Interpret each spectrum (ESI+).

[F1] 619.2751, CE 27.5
strong (>30%): 67.055 [C5H7+] 69.034 [C4H5O+] 79.055 [C6H7+] 81.071 [C6H9+] 91.055 [C7H7+] 93.071 [C7H9+] 95.049 [C6H7O+] 95.086 [C7H11+] 103.054 [C8H7+] 105.070 [C8H9+] 107.086 [C8H11+] 116.108 119.086 [C9H11+] 131.049 [C9H7O+] 133.101 [C10H13+] 143.086 [C11H11+] 145.101 [C11H13+] 147.080 [C10H11O+] 157.101 [C12H13+] 159.080 [C11H11O+] 161.096 [C11H13O+] 169.101 [C13H13+] 171.117 [C13H15+] 173.097 [C12H13O+] 183.117 [C14H15+] 185.132 [C14H17+] 199.112 [C14H15O+] 213.127 [C15H17O+] 261.166 321.184 377.176 [C24H25O4+] 391.191 [C25H27O4+] 409.200 419.184 437.196 [C26H29O6+] 455.207 [C26H31O7+]
-> Ion C32H43O12+, likely [M+H]+ of C32H42O12; structure open. Estimated probability 0.82.

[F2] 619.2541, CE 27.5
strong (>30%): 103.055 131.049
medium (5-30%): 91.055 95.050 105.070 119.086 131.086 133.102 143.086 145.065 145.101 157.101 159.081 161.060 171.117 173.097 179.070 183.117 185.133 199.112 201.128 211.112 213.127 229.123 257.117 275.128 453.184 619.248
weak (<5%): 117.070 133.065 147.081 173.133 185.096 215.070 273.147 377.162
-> Formula candidates: C35H39O10+ (91% of fragment height). If right, neutral C35H38O10, [M+H]+. If C35H39O10+: fragments: 275.128 C16H19O4+, 257.117 C16H17O3+, 229.123 C15H17O2+, 215.070 C13H11O3+, 213.127 C15H17O+, 211.112 C15H15O+, 201.128 C14H17O+, 199.112 C14H15O+, 185.133 C14H17+, 185.096 C13H13O+, 183.117 C14H15+, 179.070 C10H11O3+, 173.133 C13H17+, 173.097 C12H13O+, 171.117 C13H15+, 161.060 C10H9O2+, 159.081 C11H11O+, 157.101 C12H13+, 147.081 C10H11O+, 145.101 C11H13+, 145.065 C10H9O+, 143.086 C11H11+, 133.102 C10H13+, 133.065 C9H9O+, 131.086 C10H11+, 131.049 C9H7O+, 119.086 C9H11+, 117.070 C9H9+, 105.070 C8H9+, 103.055 C8H7+, 95.050 C6H7O+, 91.055 C7H7+.

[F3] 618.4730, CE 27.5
strong (>30%): 55.055 [C4H7+] 57.071 [C4H9+] 67.055 [C5H7+] 69.071 [C5H9+] 79.055 [C6H7+] 81.071 [C6H9+] 87.045 [C4H7O2+] 91.055 [C7H7+] 93.071 [C7H9+] 95.086 [C7H11+] 105.070 [C8H9+] 117.070 [C9H9+] 129.070 [C10H9+] 131.086 [C10H11+] 143.086 [C11H11+] 145.101 [C11H13+] 155.086 [C12H11+] 157.102 [C12H13+] 267.157 491.389 [C34H51O2+] 533.418 565.423 583.437 [C37H59O5+ loss of H2O + NH3]
medium (5-30%): 81.034 [C5H5O+] 83.086 [C6H11+] 95.050 [C6H7O+] 107.086 [C8H11+] 109.101 [C8H13+] 119.086 [C9H11+] 171.117 [C13H15+] 341.306 [C21H41O3+] 473.375 506.389 509.399 527.411 [C34H55O4+ loss of C3H9NO2] 601.445
-> Best ion formula, uncertain: C37H64NO6+. Estimated probability 0.63.

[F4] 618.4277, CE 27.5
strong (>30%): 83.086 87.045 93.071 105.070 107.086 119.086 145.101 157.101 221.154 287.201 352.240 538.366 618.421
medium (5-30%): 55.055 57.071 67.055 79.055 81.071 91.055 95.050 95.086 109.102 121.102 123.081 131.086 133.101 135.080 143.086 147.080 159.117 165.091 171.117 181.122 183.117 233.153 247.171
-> Formula candidates: C36H61NO5P+ (96% of fragment height). Small ions: 171.117 C13H15+, 159.117 C12H15+, 157.101 C12H13+, 145.101 C11H13+, 143.086 C11H11+, 133.101 C10H13+, 131.086 C10H11+, 123.081 C8H11O+, 121.102 C9H13+, 119.086 C9H11+, 109.102 C8H13+, 107.086 C8H11+, 105.070 C8H9+, 95.086 C7H11+, 95.050 C6H7O+, 93.071 C7H9+, 91.055 C7H7+, 87.045 C4H7O2+, 83.086 C6H11+, 81.071 C6H9+, 79.055 C6H7+. Commonly read as 91.055 (benzyl or tropylium), though other structures fit.

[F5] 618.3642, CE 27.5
strong (>30%): 81.071 [C6H9+] 469.259 [C28H37O6+]
medium (5-30%): 67.055 [C5H7+] 79.055 [C6H7+] 91.055 [C7H7+] 93.071 [C7H9+] 95.086 [C7H11+] 105.070 [C8H9+] 107.086 [C8H11+] 109.065 [C7H9O+] 117.070 [C9H9+] 119.086 [C9H11+] 129.070 [C10H9+] 131.050 [C9H7O+] 131.086 [C10H11+] 133.101 [C10H13+] 135.080 [C9H11O+] 143.086 [C11H11+] 145.101 [C11H13+] 147.080 [C10H11O+] 149.096 [C10H13O+] 157.101 [C12H13+] 159.081 [C11H11O+] 159.117 [C12H15+] 161.096 [C11H13O+] 169.101 [C13H13+] 171.117 [C13H15+] 183.117 [C14H15+] 185.133 [C14H17+] 195.117 [C15H15+] 197.132 [C15H17+] 213.164 [C16H21+] 225.128 [C16H17O+] 241.159 [C17H21O+] 391.226 409.238 [C26H33O4+]
-> Best ion formula, uncertain: C34H52NO9+. Estimated probability 0.84.

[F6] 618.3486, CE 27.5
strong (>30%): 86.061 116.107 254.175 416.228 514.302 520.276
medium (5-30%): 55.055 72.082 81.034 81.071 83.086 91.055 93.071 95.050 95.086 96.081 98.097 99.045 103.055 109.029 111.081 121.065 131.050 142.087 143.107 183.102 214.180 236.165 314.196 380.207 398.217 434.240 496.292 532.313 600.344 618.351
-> Formula candidates: C30H52NO12+ (93% of fragment height). If C30H52NO12+: fragment formulas: 532.313 C26H46NO10+, 520.276 C24H42NO11+, 514.302 C26H44NO9+, 496.292 C26H42NO8+, 434.240 C20H36NO9+, 416.228 C20H34NO8+, 398.217 C20H32NO7+, 380.207 C20H30NO6+, 254.175 C14H24NO3+, 236.165 C14H22NO2+, 214.180 C12H24NO2+, 183.102 C10H15O3+, 143.107 C8H15O2+, 131.050 C9H7O+, 121.065 C8H9O+, 111.081 C7H11O+, 109.029 C6H5O2+, 103.055 C8H7+, 99.045 C5H7O2+, 95.086 C7H11+, 95.050 C6H7O+, 93.071 C7H9+, 91.055 C7H7+, 83.086 C6H11+, 81.071 C6H9+, 81.034 C5H5O+, 55.055 C4H7+.

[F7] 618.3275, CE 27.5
strong (>30%): 147.080 [C10H11O+] 161.060 [C10H9O2+] 197.133 [C15H17+] 225.128 [C16H17O+] 243.138 [C16H19O2+] 483.239 [C28H35O7+]
medium (5-30%): 70.000 79.055 [C6H7+] 91.055 [C7H7+] 93.070 [C7H9+] 95.050 [C6H7O+] 103.055 [C8H7+] 105.071 [C8H9+] 119.086 [C9H11+] 129.070 [C10H9+] 131.049 [C9H7O+] 131.086 [C10H11+] 133.065 [C9H9O+] 143.085 [C11H11+] 145.101 [C11H13+] 155.086 [C12H11+] 157.102 [C12H13+] 159.081 [C11H11O+] 161.096 [C11H13O+] 163.075 [C10H11O2+] 169.102 [C13H13+] 171.117 [C13H15+] 183.081 [C13H11O+] 183.117 [C14H15+] 195.117 [C15H15+] 199.112 [C14H15O+] 303.159 [C18H23O4+] 387.195 405.207 419.220 437.231
-> Best ion formula, uncertain: C33H48NO10+. Estimated probability 0.82.

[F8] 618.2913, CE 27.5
strong (>30%): 55.055 [C4H7+] 69.034 [C4H5O+] 79.055 [C6H7+] 83.050 [C5H7O+] 91.055 [C7H7+] 93.070 [C7H9+] 105.071 [C8H9+] 107.086 [C8H11+] 119.086 [C9H11+] 131.049 [C9H7O+] 133.101 [C10H13+] 143.086 [C11H11+] 145.102 [C11H13+] 147.081 [C10H11O+] 157.102 [C12H13+] 161.060 [C10H9O2+] 171.117 [C13H15+] 183.117 [C14H15+] 185.133 [C14H17+] 199.112 [C14H15O+] 213.128 [C15H17O+] 231.138 [C15H19O2+] 391.191 [C25H27O4+] 401.175 419.186 437.196 [C26H29O6+] 583.254 [C32H39O10+ loss of H2O + NH3]
medium (5-30%): 95.050 [C6H7O+] 95.086 [C7H11+] 131.086 [C10H11+] 169.101 [C13H13+] 173.096 [C12H13O+] 187.112 [C13H15O+] 259.134 [C16H19O3+] 373.180 409.201 [C25H29O5+]
-> Best ion formula, uncertain: C32H44NO11+. Estimated probability 0.58.

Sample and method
Organism listed for the study: Melia azedarach
Mass spectrometer: Q Exactive
Study: Reference metabolome of Melia azedarach, several tissues, redundant spectra removed
